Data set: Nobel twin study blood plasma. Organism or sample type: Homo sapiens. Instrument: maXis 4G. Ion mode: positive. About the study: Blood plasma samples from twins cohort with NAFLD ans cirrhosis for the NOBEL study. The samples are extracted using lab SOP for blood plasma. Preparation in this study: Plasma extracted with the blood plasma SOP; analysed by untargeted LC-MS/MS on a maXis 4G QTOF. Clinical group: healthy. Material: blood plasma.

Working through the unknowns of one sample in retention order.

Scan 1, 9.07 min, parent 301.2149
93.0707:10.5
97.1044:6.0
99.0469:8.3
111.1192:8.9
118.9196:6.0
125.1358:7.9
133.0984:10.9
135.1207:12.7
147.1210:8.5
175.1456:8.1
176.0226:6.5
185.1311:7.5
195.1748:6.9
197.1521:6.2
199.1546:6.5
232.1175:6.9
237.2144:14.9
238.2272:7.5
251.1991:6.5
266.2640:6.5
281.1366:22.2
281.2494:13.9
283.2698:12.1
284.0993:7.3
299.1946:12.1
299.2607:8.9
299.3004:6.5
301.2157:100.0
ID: Composition C18H30NaO2+; not identified further. This ion alone may not settle the call.

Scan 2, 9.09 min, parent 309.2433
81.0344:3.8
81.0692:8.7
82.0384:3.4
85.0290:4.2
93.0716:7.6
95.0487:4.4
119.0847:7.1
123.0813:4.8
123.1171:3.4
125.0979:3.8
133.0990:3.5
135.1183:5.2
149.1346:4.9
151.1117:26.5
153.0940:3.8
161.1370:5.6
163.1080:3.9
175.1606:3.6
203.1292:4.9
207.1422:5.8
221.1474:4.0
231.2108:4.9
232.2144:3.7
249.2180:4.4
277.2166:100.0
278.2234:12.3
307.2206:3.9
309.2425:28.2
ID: Likely formula C19H32O3 ([M+H]+, ion C19H33O3+). Confidence 0.83.
Annotated peaks: 85.0290 = C4H5O2+; 95.0487 = C6H7O+; 123.0813 = C8H11O+ (loss of C11H22O2); 135.1183 = C10H15+ (loss of C9H18O3); 151.1117 = C10H15O+ (loss of C9H18O2); 231.2108 = C17H27+ (loss of C2H6O3); 277.2166 = C18H29O2+ (loss of CH4O); 309.2425 = C19H33O3+ precursor

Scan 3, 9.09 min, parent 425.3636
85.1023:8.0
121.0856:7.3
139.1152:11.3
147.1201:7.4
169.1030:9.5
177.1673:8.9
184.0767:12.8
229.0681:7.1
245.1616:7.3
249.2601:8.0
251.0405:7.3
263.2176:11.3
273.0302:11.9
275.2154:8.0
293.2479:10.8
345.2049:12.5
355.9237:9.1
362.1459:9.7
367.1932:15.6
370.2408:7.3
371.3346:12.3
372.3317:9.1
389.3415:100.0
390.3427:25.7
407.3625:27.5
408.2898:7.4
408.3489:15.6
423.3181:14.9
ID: Tentative composition C26H49O4+. Some main peaks are unassigned, so the spectrum may be mixed.

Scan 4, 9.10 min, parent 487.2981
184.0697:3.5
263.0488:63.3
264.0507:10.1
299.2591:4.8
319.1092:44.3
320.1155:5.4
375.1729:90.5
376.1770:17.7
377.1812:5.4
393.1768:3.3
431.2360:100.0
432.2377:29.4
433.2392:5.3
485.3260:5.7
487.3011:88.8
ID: [M+H]+ of C29H43O4P; best candidate, uncertain: CC(C)(C)c1cc2c(c(C(C)(C)C)c1)OP(=O)(O)Oc1c(cc(C(C)(C)C)cc1C(C)(C)C)C2. Likely class: Organic phosphoric acids and derivatives. Confidence 0.56.
Possible structures for C29H43O4P [M+H]+ (probability): CC(C)(C)c1cc2c(c(C(C)(C)C)c1)OP(=O)(O)Oc1c(cc(C(C)(C)C)cc1C(C)(C)C)C2, p=0.56; COP1(=O)Oc2c(cc(C(C)(C)C)cc2C(C)(C)C)-c2cc(C(C)(C)C)cc(C(C)(C)C)c2O1, p=0.03; CC(C)(C)c1cc(C(C)(C)C)c2cc1Cc1cc(c(C(C)(C)C)cc1C(C)(C)C)OP(=O)(O)O2, p=0.03; not listed, p=0.38
Annotated peaks: 319.1092 = C17H20O4P+ (loss of C12H24); 375.1729 = C21H28O4P+ (loss of C8H16); 431.2360 = C25H36O4P+ (loss of C4H8); 487.3011 = C29H44O4P+ precursor

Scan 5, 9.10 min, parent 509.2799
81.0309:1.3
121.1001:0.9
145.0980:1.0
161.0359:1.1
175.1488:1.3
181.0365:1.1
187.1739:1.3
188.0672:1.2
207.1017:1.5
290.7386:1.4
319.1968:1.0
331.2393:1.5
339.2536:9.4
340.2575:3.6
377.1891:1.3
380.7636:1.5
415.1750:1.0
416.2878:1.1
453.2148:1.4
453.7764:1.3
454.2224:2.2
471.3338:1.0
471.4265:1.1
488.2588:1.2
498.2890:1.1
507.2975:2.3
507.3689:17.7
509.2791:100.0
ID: Tentative composition C29H43NaO4P+. This ion alone may not settle the call.

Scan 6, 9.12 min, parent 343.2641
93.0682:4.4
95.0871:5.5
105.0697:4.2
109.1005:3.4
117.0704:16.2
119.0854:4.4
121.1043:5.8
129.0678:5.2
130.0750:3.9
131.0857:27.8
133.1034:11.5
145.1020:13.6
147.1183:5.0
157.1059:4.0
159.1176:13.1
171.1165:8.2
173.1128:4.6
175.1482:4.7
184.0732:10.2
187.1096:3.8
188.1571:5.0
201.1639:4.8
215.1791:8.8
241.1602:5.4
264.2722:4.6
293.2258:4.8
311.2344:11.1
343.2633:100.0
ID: Tentative formulas, best first: C23H35O2+ (score 0.60, explains 49%). Assuming C23H35O2+: peaks explained: 241.1602 C17H21O+, 201.1639 C15H21+, 175.1482 C13H19+, 159.1176 C12H15+, 147.1183 C11H15+, 145.1020 C11H13+, 131.0857 C10H11+, 119.0854 C9H11+, 117.0704 C9H9+, 105.0697 C8H9+. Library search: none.

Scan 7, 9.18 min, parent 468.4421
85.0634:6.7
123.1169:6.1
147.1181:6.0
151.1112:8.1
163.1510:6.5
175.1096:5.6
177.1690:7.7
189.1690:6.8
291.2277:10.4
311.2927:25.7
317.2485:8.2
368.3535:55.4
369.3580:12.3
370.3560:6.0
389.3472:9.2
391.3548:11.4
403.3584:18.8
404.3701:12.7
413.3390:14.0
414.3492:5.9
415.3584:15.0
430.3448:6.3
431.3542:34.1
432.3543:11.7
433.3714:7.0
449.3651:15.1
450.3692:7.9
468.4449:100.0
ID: Tentative composition C29H58NO3+.

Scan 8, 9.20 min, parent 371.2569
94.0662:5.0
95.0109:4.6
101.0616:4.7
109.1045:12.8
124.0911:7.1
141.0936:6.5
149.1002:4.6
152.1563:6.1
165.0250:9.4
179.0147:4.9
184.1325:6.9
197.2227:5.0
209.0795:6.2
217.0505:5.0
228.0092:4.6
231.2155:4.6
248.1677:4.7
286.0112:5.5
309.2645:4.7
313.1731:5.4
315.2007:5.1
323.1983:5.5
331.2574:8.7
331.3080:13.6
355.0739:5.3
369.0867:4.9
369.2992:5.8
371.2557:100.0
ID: Tentative composition C22H36NaO3+. This ion alone may not settle the call.

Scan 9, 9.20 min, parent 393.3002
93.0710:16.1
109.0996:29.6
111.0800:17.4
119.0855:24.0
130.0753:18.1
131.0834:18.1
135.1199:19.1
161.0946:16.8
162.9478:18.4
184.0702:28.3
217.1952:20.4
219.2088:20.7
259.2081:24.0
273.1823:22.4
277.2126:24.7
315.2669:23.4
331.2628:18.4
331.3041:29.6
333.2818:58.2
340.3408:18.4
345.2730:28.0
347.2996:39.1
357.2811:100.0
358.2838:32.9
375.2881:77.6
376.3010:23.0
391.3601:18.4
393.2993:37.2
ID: Composition C24H41O4+; not identified further.

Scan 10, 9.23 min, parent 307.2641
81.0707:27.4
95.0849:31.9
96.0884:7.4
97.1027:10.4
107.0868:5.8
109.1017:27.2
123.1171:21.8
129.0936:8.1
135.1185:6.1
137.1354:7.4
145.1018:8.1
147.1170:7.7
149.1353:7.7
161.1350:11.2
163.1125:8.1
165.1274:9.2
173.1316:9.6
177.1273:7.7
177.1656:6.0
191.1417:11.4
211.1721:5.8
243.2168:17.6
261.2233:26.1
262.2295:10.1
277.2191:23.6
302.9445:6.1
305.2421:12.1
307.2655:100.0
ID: Composition C20H35O2+; not identified further.

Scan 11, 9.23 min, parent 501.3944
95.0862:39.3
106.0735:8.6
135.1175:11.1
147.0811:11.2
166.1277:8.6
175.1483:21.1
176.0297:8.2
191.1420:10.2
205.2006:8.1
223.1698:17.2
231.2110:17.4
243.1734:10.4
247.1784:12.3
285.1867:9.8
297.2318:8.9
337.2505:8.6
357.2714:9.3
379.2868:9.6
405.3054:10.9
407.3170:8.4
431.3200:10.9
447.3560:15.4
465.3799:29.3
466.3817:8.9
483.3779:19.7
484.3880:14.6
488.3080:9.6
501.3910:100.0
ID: By mass alone: 135.1175 C10H15+, 95.0862 C7H11+. No confident formula. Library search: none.

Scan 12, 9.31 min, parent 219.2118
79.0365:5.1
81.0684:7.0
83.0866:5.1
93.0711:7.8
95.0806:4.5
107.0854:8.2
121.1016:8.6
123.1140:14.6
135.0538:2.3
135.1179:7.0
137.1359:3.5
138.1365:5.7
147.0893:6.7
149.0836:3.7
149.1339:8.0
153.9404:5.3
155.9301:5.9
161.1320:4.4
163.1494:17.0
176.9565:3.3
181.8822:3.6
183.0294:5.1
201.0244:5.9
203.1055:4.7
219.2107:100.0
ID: Tentative composition C16H27+.

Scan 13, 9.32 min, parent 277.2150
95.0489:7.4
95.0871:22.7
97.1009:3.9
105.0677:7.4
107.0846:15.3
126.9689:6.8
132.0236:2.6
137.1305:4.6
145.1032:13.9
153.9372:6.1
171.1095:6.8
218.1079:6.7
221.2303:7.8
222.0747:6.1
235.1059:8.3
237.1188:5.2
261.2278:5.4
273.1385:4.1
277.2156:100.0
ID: Composition C16H30NaO2+; not identified further. This ion alone may not settle the call.

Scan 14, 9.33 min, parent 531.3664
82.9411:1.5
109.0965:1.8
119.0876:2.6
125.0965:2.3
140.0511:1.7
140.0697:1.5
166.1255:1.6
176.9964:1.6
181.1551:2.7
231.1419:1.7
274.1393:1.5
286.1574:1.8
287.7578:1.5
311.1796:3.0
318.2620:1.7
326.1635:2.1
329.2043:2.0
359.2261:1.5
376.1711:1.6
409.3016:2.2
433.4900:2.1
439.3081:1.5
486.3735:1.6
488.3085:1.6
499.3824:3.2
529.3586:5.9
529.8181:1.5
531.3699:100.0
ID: Tentative composition C30H52NaO6+. This scan alone may not settle the call.

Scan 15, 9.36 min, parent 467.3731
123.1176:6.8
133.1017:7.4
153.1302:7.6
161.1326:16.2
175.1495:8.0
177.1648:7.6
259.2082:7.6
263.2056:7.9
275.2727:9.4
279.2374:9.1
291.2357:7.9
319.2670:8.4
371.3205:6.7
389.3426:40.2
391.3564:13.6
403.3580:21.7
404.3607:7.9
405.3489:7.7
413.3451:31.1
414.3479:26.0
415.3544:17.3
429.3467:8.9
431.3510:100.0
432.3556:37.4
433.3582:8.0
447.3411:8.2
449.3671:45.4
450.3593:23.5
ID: Tentative composition C28H51O5+.

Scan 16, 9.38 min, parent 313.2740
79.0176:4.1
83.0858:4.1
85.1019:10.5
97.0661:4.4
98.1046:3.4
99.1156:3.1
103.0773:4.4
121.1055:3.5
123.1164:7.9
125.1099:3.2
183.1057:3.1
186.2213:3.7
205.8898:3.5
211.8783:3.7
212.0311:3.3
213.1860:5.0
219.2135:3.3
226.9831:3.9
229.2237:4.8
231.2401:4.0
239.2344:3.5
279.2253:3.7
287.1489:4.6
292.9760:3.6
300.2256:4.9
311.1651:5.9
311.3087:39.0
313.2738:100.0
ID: Tentative composition C19H37O3+.

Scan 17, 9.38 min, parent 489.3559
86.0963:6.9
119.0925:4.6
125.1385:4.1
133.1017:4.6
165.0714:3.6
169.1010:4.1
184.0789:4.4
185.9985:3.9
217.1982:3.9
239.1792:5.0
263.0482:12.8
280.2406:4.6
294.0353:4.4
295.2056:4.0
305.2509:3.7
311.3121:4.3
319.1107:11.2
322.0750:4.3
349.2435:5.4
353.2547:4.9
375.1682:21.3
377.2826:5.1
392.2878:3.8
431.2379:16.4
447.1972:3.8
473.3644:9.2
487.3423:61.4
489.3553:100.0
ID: By mass alone: 133.1017 C10H13+, 86.0963 C5H12N+. No confident formula. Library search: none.

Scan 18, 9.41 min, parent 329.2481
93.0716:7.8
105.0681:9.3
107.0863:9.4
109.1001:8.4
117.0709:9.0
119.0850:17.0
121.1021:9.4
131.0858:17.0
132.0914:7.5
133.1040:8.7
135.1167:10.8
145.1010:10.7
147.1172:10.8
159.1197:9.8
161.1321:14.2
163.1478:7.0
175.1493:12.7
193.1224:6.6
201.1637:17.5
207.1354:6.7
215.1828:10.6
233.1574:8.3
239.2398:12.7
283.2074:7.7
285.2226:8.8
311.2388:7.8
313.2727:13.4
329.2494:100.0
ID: Composition C22H33O2+; not identified further.

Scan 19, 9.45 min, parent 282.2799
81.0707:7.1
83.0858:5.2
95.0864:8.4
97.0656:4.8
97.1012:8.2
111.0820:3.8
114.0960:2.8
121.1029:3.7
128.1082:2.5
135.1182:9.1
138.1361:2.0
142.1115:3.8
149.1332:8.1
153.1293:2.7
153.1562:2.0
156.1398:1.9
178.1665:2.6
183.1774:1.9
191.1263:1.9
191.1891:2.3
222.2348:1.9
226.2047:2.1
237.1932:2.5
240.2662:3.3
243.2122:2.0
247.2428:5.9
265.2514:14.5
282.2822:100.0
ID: Composition C18H36NO+; not identified further.
